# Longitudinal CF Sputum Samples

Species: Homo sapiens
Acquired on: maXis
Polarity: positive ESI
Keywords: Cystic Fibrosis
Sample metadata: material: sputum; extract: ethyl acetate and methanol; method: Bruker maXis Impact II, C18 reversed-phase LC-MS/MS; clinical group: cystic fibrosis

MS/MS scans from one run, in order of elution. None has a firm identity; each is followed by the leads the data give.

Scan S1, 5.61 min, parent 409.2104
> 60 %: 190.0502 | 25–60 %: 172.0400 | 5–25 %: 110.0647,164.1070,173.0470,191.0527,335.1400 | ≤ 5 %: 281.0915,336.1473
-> Best ion formula, uncertain: C24H29N2O4+. This scan alone may not settle the call. Confidence 0.77.
Annotated peaks: m/z 164.1070 C10H14NO+ | m/z 172.0400 C10H6NO2+ | m/z 190.0502 C10H8NO3+ | m/z 281.0915 C16H13N2O3+ | m/z 335.1400 C20H19N2O3+ (loss of C4H10O)

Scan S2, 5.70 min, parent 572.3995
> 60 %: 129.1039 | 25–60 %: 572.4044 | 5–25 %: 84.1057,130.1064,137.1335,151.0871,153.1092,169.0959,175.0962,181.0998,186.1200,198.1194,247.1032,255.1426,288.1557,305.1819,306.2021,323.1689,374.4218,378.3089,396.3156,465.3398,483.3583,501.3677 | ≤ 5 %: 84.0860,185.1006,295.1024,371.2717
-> Composition C28H54N5O7+; not identified further. This scan alone may not settle the call. Much of the strong signal is not assigned to this ion.

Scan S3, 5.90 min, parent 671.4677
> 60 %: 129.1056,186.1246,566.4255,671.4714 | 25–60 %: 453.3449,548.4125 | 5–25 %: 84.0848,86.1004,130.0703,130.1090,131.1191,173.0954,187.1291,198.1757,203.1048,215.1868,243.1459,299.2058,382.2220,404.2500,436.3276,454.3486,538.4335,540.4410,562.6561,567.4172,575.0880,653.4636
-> Likely formula C33H62N6O8 ([M+H]+, ion C33H63N6O8+). Confidence 0.75.
Annotated peaks: m/z 173.0954 C12H13O+ | m/z 215.1868 C10H23N4O+ | m/z 299.2058 C14H27N4O3+ | m/z 382.2220 C20H32NO6+ | m/z 404.2500 C17H34N5O6+ | m/z 453.3449 C24H45N4O4+ | m/z 566.4255 C30H56N5O5+ | m/z 671.4714 C33H63N6O8+ precursor

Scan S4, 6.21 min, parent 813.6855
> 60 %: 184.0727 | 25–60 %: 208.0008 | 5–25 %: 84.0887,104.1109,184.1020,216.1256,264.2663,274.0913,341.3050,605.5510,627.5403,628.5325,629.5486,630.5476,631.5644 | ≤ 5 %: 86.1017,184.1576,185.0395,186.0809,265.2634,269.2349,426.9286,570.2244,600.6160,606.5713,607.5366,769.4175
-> Likely formula C47H93N2O6P ([M+H]+, ion C47H94N2O6P+). Likely class: Sphingolipids. This scan alone may not settle the call. Confidence 0.88.
Annotated peaks: m/z 184.0727 C5H15NO4P+ | m/z 208.0008 C5H7NO6P+ | m/z 264.2663 C18H34N+ | m/z 265.2634 C17H33N2+

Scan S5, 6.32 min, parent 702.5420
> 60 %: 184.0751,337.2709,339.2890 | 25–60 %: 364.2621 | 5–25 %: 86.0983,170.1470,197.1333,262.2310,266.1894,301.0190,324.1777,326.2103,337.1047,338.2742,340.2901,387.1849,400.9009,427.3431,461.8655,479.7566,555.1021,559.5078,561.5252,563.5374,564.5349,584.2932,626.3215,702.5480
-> Best ion formula, uncertain: C39H77NO7P+. Confidence 0.78.
Annotated peaks: m/z 184.0751 C12H10NO+ | m/z 266.1894 C19H24N+ | m/z 337.2709 C21H37O3+ | m/z 339.2890 C21H39O3+ | m/z 559.5078 C37H67O3+ | m/z 561.5252 C37H69O3+ | m/z 563.5374 C37H71O3+ | m/z 564.5349 C36H70NO3+ | m/z 702.5480 C39H77NO7P+ precursor

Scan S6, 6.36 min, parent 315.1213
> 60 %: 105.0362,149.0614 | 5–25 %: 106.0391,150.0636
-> Composition C18H19O5+; not identified further. Another ion of the same compound would help confirm this. Much of the strong signal is not assigned to this ion.

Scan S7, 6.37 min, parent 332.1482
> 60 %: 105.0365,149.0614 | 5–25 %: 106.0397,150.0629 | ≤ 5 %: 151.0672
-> Composition C18H22NO5+; not identified further. This scan alone may not settle the call. Much of the strong signal is not assigned to this ion.

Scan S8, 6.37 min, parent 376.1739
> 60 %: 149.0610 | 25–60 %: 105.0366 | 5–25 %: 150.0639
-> Best ion formula, uncertain: C20H26NO6+. Another ion of the same compound would help confirm this.

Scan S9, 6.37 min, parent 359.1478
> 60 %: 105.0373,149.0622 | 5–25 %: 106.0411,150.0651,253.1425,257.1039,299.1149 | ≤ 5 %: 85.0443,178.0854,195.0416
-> Best ion formula, uncertain: C20H23O6+. This scan alone may not settle the call. Much of the strong signal is not assigned to this ion.

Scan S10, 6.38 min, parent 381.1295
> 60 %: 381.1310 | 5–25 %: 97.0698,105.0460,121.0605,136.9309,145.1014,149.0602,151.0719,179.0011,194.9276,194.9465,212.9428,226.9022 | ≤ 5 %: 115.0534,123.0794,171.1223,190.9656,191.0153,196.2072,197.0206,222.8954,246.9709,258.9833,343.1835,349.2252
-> Best ion formula, uncertain: C20H22NaO6+.

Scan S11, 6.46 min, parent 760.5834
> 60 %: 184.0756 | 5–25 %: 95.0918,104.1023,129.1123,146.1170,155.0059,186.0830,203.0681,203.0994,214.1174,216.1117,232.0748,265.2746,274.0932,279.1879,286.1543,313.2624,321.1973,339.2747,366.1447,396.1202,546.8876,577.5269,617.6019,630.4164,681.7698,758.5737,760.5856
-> Likely formula C42H82NO8P ([M+H]+, ion C42H83NO8P+). Likely class: Glycerophospholipids. Confidence 0.92.
Annotated peaks: m/z 146.1170 C7H16NO2+ | m/z 184.0756 C12H10NO+ | m/z 203.0681 C5H16O6P+ | m/z 286.1543 C14H25NO3P+ | m/z 577.5269 C34H74O4P+ | m/z 760.5856 C42H83NO8P+ precursor

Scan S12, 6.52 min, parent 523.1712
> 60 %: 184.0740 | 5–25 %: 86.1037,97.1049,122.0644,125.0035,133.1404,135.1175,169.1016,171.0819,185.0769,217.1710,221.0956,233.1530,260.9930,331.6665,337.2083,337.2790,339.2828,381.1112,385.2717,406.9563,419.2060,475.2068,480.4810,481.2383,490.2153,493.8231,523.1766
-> Low-mass fragments fit 169.1016 C13H13+, 135.1175 C10H15+. No formula scored well. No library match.

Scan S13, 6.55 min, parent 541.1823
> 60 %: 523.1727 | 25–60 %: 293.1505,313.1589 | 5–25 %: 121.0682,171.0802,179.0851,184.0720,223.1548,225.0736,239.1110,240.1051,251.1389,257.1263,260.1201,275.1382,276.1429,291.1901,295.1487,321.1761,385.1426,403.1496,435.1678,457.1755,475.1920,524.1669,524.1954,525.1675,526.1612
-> Best ion formula, uncertain: C27H30ClN4O6+. Confidence 0.53.
Annotated peaks: m/z 171.0802 C12H11O+ | m/z 179.0851 C14H11+ | m/z 225.0736 C6H14ClN4O3+ | m/z 260.1201 C16H19ClN+ | m/z 275.1382 C15H19N2O3+ | m/z 276.1429 C12H22NO6+ | m/z 295.1487 C23H19+ | m/z 313.1589 C23H21O+ | m/z 523.1727 C27H28ClN4O5+ (loss of H2O)

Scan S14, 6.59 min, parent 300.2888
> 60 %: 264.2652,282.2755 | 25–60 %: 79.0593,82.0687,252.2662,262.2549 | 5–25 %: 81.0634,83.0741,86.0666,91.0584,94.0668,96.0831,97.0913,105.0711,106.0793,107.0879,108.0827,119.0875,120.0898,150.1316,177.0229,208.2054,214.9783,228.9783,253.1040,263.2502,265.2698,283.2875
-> Composition C18H38NO2+; not identified further. This scan alone may not settle the call. Much of the strong signal is not assigned to this ion.

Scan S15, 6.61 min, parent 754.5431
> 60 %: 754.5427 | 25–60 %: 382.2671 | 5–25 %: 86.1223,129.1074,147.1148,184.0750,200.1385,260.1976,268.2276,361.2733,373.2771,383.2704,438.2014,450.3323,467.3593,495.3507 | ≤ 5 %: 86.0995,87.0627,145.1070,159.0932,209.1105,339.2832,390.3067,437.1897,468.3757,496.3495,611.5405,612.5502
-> Low-mass fragments fit 145.1070 C5H13N4O+. No formula scored well. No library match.

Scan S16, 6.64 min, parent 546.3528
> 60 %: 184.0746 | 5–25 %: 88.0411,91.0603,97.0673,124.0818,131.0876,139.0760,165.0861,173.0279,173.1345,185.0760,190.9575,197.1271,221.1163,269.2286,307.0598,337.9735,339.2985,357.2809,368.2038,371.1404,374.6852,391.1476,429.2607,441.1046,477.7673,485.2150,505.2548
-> Best ion formula, uncertain: C28H53NO7P+. Likely class: Glycerophospholipids. Confidence 0.87.
Annotated peaks: m/z 139.0760 C8H11O2+ | m/z 184.0746 C12H10NO+ | m/z 221.1163 C13H17O3+

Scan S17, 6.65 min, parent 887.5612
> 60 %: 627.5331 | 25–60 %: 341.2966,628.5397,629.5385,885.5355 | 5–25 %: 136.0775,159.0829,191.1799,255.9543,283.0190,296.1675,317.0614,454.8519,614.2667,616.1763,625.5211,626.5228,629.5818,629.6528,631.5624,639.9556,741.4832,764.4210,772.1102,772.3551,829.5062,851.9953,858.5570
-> Probably PI 38:4, C47H83O13P, as [M+H]+. Confidence 0.74.
Annotated peaks: m/z 191.1799 C14H23+ | m/z 283.0190 C8H12O9P+ | m/z 317.0614 C9H18O10P+ | m/z 625.5211 C41H69O4+ | m/z 626.5228 C41H70O4+• | m/z 627.5331 C41H71O4+ | m/z 628.5397 C41H72O4+• | m/z 629.5818 C42H77O3+ | m/z 631.5624 C41H75O4+ | m/z 741.4832 C44H70O7P+

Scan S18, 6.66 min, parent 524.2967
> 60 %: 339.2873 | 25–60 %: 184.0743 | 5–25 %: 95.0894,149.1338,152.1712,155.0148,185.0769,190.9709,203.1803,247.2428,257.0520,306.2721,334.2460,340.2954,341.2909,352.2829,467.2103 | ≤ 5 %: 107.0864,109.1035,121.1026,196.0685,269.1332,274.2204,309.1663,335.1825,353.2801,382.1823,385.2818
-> Probably LPS 18:1, C24H46NO9P, as [M+H]+. Confidence 0.74.
Annotated peaks: m/z 184.0743 C12H10NO+ | m/z 247.2428 C18H31+ | m/z 269.1332 C21H17+ | m/z 339.2873 C21H39O3+ | m/z 352.2829 C21H38NO3+ | m/z 353.2801 C18H42O4P+

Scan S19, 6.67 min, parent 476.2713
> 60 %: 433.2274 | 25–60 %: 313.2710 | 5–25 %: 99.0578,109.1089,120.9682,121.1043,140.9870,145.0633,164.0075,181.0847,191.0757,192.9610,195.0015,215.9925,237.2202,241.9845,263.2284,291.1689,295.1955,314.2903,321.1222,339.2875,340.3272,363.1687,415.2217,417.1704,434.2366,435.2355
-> Composition C21H44NNaO7P+; not identified further. Likely class: Glycerophospholipids. Confidence 0.96.
Annotated peaks: m/z 120.9682 C2H2O4P+ | m/z 164.0075 C2H8NNaO4P+ | m/z 181.0847 C10H13O3+ | m/z 195.0015 C3H9NaO6P+ | m/z 237.2202 C16H29O+ | m/z 291.1689 C12H29NaO4P+ | m/z 313.2710 C19H37O3+ | m/z 339.2875 C19H40NaO3+ | m/z 415.2217 C19H37NaO6P+ (loss of C2H7NO)
